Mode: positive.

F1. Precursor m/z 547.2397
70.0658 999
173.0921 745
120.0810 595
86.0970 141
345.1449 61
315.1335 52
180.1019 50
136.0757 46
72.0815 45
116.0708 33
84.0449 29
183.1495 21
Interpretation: By mass alone: 173.0921 C7H13N2O3+, 120.0810 C8H10N+, 86.0970 C5H12N+. Retention 578 s.

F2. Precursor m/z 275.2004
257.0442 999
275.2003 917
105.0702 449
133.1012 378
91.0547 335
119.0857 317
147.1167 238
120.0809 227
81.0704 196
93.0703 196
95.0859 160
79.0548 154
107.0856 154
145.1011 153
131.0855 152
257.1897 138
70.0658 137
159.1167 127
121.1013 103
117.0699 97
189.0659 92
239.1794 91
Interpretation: Mass differences fit H2O to 257.1897. By mass alone: 159.1167 C12H15+, 147.1167 C11H15+, 145.1011 C11H13+, 133.1012 C10H13+, 131.0855 C10H11+, 121.1013 C9H13+, 119.0857 C9H11+, 117.0699 C9H9+, 107.0856 C8H11+, 105.0702 C8H9+, 95.0859 C7H11+, 93.0703 C7H9+, 91.0547 C7H7+, 81.0704 C6H9+, 79.0548 C6H7+. Retention 581 s.

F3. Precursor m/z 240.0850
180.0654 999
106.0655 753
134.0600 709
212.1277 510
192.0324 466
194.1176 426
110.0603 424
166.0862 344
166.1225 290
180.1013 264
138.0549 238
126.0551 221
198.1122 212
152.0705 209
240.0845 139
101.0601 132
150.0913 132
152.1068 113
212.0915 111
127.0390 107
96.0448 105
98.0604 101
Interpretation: C11H14NO5+; most likely C11H13NO5 as [M+H]+. No structure assigned. (p = 0.74). Retention 583 s.
Fragment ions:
- 240.0845 C11H14NO5+ precursor
- 212.0915 C10H14NO4+ (CO lost)
- 180.0654 C9H10NO3+ (C2H4O2 lost)
- 166.0862 C9H12NO2+ (C2H2O3 lost)
- 152.1068 C9H14NO+ (C2O4 lost)
- 152.0705 C8H10NO2+ (C3H4O3 lost)
- 150.0913 C9H12NO+ (C2H2O4 lost)
- 138.0549 C7H8NO2+
- 134.0600 C8H8NO+
- 127.0390 C6H7O3+
- 126.0551 C6H8NO2+
- 110.0603 C6H8NO+
- 106.0655 C7H8N+
- 101.0601 C5H9O2+
- 98.0604 C5H8NO+
- 96.0448 C5H6NO+

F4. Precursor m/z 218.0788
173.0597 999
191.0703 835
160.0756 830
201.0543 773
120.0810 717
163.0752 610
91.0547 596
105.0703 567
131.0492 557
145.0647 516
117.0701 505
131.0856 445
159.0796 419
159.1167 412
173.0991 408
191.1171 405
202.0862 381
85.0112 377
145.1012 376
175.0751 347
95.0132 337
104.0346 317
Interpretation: By mass alone: 120.0810 C8H10N+, 117.0701 C9H9+, 105.0703 C8H9+, 104.0346 C3H6NO3+, 95.0132 C5H3O2+, 91.0547 C7H7+. Retention 583 s.

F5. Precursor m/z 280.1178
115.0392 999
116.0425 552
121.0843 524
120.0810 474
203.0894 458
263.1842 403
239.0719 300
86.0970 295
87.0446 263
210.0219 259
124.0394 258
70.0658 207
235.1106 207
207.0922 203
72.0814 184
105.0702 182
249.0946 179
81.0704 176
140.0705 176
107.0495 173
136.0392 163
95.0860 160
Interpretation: C14H18NO5+; most likely C14H17NO5 as [M+H]+. No structure assigned. Retention 584 s.

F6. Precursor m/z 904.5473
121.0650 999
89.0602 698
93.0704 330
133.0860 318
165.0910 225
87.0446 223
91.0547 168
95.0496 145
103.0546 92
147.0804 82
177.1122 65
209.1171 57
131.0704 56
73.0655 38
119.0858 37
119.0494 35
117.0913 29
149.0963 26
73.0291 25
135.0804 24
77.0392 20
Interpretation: [M+NH4]+ of C42H78O19; best candidate, uncertain: OCCOCCOCCOCCOCCOCCOCCOCCOCCOCCOCCOCCOCCOCCOCCOCCOCCOCCOc1ccccc1. (p = 0.63). Retention 585 s.
Structure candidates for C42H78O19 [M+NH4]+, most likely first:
- OCCOCCOCCOCCOCCOCCOCCOCCOCCOCCOCCOCCOCCOCCOCCOCCOCCOCCOc1ccccc1 (63%)
- none of these (37%)
Fragment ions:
- 209.1171 C12H17O3+
- 177.1122 C8H17O4+
- 165.0910 C10H13O2+
- 147.0804 C10H11O+
- 133.0860 C6H13O3+
- 131.0704 C6H11O3+
- 121.0650 C8H9O+
- 103.0546 C8H7+
- 95.0496 C6H7O+
- 93.0704 C7H9+
- 91.0547 C7H7+
- 89.0602 C4H9O2+
- 87.0446 C4H7O2+

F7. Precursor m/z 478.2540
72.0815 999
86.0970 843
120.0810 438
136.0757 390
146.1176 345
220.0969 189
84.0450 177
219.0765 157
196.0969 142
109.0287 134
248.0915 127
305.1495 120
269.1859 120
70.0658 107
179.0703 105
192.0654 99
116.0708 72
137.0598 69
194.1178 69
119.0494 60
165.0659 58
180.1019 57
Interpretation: Ion formula probably C24H36N3O7+. (p = 0.65). Retention 586 s.
Fragment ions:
- 305.1495 C16H21N2O4+
- 269.1859 C14H25N2O3+
- 248.0915 C13H14NO4+
- 220.0969 C12H14NO3+
- 219.0765 C11H11N2O3+
- 196.0969 C10H14NO3+
- 194.1178 C11H16NO2+
- 192.0654 C10H10NO3+
- 180.1019 C10H14NO2+
- 179.0703 C10H11O3+
- 165.0659 C8H9N2O2+
- 146.1176 C7H16NO2+
- 137.0598 C8H9O2+
- 136.0757 C8H10NO+
- 120.0810 C8H10N+
- 119.0494 C8H7O+
- 116.0708 C5H10NO2+
- 109.0287 C6H5O2+
- 86.0970 C5H12N+
- 84.0450 C4H6NO+
- 72.0815 C4H10N+
- 70.0658 C4H8N+

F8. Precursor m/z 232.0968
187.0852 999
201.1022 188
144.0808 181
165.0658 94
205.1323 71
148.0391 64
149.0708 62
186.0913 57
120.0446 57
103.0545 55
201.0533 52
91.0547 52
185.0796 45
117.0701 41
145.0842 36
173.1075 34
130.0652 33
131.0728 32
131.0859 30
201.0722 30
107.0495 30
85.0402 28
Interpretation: Ion formula probably C13H14NO3+. Another ion of the same compound would help confirm this. Much of the strong signal is not assigned to this ion. Retention 587 s.

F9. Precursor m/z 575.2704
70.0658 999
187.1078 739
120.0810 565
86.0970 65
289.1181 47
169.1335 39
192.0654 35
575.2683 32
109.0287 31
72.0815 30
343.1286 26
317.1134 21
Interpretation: By mass alone: 120.0810 C8H10N+, 86.0970 C5H12N+. Retention 588 s.

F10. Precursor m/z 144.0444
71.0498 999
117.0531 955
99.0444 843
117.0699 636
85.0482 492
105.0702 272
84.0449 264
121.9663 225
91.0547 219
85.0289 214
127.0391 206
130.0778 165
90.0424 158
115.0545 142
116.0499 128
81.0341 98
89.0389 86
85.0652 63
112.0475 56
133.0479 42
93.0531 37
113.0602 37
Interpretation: Ion formula probably C9H6NO+. This spectrum alone may not be enough to confirm it. Much of the strong signal is not assigned to this ion. Retention 588 s.

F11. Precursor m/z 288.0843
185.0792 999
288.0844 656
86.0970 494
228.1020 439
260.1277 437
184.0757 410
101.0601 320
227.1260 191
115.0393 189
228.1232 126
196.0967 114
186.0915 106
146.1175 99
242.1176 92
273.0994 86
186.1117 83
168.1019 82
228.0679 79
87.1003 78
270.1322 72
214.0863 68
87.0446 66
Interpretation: By mass alone: 146.1175 C7H16NO2+, 115.0393 C5H7O3+, 101.0601 C5H9O2+, 87.0446 C4H7O2+, 86.0970 C5H12N+. Retention 590 s.

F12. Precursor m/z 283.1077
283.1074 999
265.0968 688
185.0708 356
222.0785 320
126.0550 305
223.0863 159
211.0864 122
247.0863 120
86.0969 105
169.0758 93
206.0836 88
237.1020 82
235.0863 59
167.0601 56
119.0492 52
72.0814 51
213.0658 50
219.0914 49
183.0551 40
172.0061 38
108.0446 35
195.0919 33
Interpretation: C16H15N2O3+; most likely C16H14N2O3 as [M+H]+. No structure assigned. (p = 0.84). Retention 592 s.
Structure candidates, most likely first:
- O=C(CO)CCC(=O)c1nccc2c1[nH]c1ccccc12 as [M+H]+ (in silico) (13%)
- 3,4,5-trihydroxy-1-(9H-pyrido[3,4-b]indol-1-yl)pentan-1-one, O=C(CC(O)C(O)CO)c1nccc2c1[nH]c1ccccc12 as [M+H-H2O]+ (7%)
- OCC(O)C1C=C(O)c2nccc3c4ccccc4n1c23 as [M+H]+ (in silico) (3%)
- none of these (77%)
Fragment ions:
- 283.1074 C16H15N2O3+ precursor
- 265.0968 C16H13N2O2+ (H2O lost)
- 247.0863 C16H11N2O+ (2 H2O lost)
- 237.1020 C15H13N2O+ (CH2O2 lost)
- 235.0863 C15H11N2O+ (CH4O2 lost)
- 223.0863 C14H11N2O+ (C2H4O2 lost)
- 222.0785 C14H10N2O+•
- 219.0914 C15H11N2+ (CH2O2 + H2O lost)
- 213.0658 C12H9N2O2+ (C4H6O lost)
- 211.0864 C13H11N2O+ (C3H4O2 lost)
- 206.0836 C14H10N2+•
- 195.0919 C13H11N2+ (C3H4O3 lost)
- 185.0708 C11H9N2O+ (C5H6O2 lost)
- 183.0551 C11H7N2O+
- 169.0758 C11H9N2+
- 167.0601 C11H7N2+
- 126.0550 C6H8NO2+
- 119.0492 C8H7O+
- 108.0446 C6H6NO+

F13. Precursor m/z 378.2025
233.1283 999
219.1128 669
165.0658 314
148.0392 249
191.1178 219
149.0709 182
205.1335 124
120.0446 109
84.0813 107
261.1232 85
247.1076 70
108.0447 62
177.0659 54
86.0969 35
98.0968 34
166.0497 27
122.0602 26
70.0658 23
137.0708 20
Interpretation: C19H28N3O5+; most likely C19H27N3O5 as [M+H]+. No structure assigned. (p = 0.82). Retention 592 s.
Fragment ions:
- 261.1232 C14H17N2O3+
- 247.1076 C13H15N2O3+
- 233.1283 C13H17N2O2+
- 219.1128 C12H15N2O2+
- 205.1335 C12H17N2O+
- 191.1178 C11H15N2O+
- 177.0659 C9H9N2O2+
- 165.0658 C8H9N2O2+
- 149.0709 C8H9N2O+
- 148.0392 C8H6NO2+
- 120.0446 C7H6NO+
- 108.0447 C6H6NO+
- 84.0813 C5H10N+

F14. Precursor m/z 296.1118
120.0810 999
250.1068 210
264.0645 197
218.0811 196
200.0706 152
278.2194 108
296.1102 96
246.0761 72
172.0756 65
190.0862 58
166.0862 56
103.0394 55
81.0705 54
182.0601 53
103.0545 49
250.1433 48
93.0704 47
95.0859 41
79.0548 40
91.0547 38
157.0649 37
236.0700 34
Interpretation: Mass differences fit CH2O2 to 250.1068, C6H8O6 to 120.0810. By mass alone: 172.0756 C11H10NO+, 120.0810 C8H10N+, 103.0394 C4H7O3+, 81.0705 C6H9+. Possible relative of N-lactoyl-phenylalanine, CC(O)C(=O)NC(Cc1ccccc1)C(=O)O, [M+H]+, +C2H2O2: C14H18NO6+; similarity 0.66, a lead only. Retention 592 s.

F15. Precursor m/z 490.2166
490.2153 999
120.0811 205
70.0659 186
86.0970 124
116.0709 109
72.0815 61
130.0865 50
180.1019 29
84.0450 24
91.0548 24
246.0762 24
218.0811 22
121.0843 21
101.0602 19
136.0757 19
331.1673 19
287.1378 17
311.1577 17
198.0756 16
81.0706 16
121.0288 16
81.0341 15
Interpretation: By mass alone: 136.0757 C8H10NO+, 130.0865 C6H12NO2+, 120.0811 C8H10N+, 116.0709 C5H10NO2+, 101.0602 C5H9O2+, 91.0548 C7H7+, 86.0970 C5H12N+, 84.0450 C4H6NO+, 81.0341 C5H5O+. Retention 594 s.

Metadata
Mass spectrometer: Q Exactive
Study design: Streptomyces species, including clavulanic acid producers, were grown on solid media and extracted with methanol (M) or PBS. Extracts were compared by untargeted LC-MS/MS to link metabolites to biosynthetic gene clusters. Runs include overexpression and knockout strains versus wild type, several media, environmental samples, media controls and blanks.
Extract: methanol
Run type: medium control
Study: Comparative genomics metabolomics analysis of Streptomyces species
